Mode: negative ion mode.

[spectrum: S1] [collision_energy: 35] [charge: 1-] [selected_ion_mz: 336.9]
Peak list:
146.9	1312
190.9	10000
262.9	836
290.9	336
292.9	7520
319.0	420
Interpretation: Likely inorganic or metal-containing ion. Retention 5.2 min.

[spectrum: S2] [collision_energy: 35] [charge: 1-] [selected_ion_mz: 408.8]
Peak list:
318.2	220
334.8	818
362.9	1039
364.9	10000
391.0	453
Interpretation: Likely inorganic or metal-containing ion. Retention 5.2 min.

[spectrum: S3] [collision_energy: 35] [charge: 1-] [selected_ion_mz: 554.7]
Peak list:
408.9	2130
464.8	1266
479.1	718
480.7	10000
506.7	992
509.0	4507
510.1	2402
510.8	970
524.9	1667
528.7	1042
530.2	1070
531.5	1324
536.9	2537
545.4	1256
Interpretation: Likely inorganic or metal-containing ion. Retention 5.2 min.

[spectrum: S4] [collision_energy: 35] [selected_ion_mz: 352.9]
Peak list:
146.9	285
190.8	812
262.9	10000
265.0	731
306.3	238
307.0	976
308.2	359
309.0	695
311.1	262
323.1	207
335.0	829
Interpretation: Likely inorganic or metal-containing ion. Retention 5.3 min.

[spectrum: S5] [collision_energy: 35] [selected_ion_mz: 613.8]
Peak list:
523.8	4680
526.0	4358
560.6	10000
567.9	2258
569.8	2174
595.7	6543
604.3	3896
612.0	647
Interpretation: Likely inorganic or metal-containing ion. The spectrum may be mixed. Retention 5.6 min.

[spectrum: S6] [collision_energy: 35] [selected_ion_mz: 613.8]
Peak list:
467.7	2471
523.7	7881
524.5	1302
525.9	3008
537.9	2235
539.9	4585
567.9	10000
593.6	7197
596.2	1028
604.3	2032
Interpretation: Likely inorganic or metal-containing ion. The spectrum may be mixed. Retention 5.9 min.

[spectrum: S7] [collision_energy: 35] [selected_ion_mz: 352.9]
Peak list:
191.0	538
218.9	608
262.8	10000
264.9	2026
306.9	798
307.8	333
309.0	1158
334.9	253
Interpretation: Likely inorganic or metal-containing ion. Retention 6.2 min.

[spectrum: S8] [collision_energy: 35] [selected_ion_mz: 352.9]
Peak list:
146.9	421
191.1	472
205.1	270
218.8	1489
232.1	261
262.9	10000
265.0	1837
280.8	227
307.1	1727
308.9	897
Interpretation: Likely inorganic or metal-containing ion. Retention 6.8 min.

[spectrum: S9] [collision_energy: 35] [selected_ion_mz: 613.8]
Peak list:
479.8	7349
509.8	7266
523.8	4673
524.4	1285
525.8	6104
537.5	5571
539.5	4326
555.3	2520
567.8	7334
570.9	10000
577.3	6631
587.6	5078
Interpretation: Likely inorganic or metal-containing ion. Retention 6.8 min.

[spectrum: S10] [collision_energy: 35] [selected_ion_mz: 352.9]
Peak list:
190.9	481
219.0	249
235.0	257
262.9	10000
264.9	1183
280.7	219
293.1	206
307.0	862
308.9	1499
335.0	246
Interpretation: Likely inorganic or metal-containing ion. This scan alone may not settle the call. Retention 6.8 min.

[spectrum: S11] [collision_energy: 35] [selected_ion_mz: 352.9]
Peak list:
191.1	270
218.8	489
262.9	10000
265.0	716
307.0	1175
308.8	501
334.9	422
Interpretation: Likely inorganic or metal-containing ion. Retention 7.2 min.

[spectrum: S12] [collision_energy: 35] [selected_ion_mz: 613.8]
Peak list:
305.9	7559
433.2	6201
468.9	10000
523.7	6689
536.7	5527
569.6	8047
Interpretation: Likely inorganic or metal-containing ion. The spectrum may be mixed. Retention 8.1 min.

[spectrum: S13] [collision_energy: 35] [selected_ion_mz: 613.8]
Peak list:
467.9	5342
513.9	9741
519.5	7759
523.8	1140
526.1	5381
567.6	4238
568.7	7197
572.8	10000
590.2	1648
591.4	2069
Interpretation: Likely inorganic or metal-containing ion. Retention 8.4 min.

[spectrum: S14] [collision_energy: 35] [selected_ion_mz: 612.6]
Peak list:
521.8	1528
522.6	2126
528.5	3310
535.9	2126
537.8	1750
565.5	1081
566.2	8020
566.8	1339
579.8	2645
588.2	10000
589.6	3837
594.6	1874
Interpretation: Likely inorganic or metal-containing ion. Retention 8.6 min.

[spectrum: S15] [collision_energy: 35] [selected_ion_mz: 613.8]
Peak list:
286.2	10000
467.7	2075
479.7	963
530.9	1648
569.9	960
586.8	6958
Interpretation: Likely inorganic or metal-containing ion. The spectrum may be mixed. Retention 9.0 min.

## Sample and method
Listed for the study as a whole: food metagenome, blank sample
Mass spectrometer: LTQ-FT (Thermo Fisher Scientific)
Sample: organism: food metagenome; food: Liquid milk
Project: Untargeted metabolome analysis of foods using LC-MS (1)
